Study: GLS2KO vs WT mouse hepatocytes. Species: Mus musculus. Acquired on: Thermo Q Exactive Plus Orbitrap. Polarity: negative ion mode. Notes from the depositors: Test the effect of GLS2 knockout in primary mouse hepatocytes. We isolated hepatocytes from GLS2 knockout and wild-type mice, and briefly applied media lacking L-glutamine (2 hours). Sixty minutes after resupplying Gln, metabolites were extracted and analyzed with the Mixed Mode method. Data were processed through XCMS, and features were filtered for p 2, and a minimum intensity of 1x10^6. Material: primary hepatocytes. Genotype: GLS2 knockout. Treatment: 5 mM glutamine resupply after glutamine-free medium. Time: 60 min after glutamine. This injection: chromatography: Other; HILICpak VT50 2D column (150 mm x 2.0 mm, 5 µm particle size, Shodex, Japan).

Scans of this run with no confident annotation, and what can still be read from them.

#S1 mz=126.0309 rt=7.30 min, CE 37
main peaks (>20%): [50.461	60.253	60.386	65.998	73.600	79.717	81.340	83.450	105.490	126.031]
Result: Ion formula C4H4N3O2-; adduct and structure open. Another ion of the same compound would help confirm this. Some main peaks are unassigned, so the spectrum may be mixed.

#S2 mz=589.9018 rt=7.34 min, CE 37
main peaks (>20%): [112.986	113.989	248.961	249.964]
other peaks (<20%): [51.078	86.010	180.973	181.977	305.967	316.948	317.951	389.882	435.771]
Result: Likely inorganic or metal-containing ion. Estimated probability 0.80.

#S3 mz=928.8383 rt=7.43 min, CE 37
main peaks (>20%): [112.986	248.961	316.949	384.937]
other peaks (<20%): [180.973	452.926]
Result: Probably not a sample metabolite as such: salt cluster ion, C14H10O24F6Na11-. Estimated probability 0.85.

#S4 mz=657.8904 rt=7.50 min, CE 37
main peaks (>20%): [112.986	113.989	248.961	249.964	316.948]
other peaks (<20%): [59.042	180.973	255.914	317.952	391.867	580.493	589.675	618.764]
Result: Likely inorganic or metal-containing ion. Estimated probability 0.80.

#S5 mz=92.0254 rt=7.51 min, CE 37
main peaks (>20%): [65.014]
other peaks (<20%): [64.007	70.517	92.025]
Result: C4H2N3-; most likely C4H3N3 as [M-H]-. No structure assigned. Likely class: Organonitrogen compounds. Estimated probability 0.99.
Peaks: m/z 65.014 C3HN2- (loss of HCN) | m/z 92.025 C4H2N3- (precursor)
Structure candidates for C4H3N3 [M-H]-, most likely first: 2-(aminomethylidene)propanedinitrile, N#CC(C#N)=CN: 0.29 | 2-aminobut-2-enedinitrile, N#CC=C(N)C#N: 0.05 | 1H-pyrazole-4-carbonitrile, N#Cc1cn[nH]c1: 0.04 | other: 0.62

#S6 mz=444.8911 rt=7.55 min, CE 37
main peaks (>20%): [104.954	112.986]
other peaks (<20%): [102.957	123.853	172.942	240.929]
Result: Likely inorganic or metal-containing ion. Estimated probability 0.80.

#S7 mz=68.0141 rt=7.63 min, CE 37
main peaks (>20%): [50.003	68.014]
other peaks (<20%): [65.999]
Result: Ion formula C3H2NO-; adduct and structure open. Another ion of the same compound would help confirm this. Estimated probability 0.98.
Peaks: m/z 50.003 C3N- (loss of H2O) | m/z 68.014 C3H2NO- (precursor)

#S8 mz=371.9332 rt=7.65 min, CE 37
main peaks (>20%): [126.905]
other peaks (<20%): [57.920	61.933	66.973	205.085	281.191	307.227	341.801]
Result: Likely inorganic or metal-containing ion. Estimated probability 0.65.
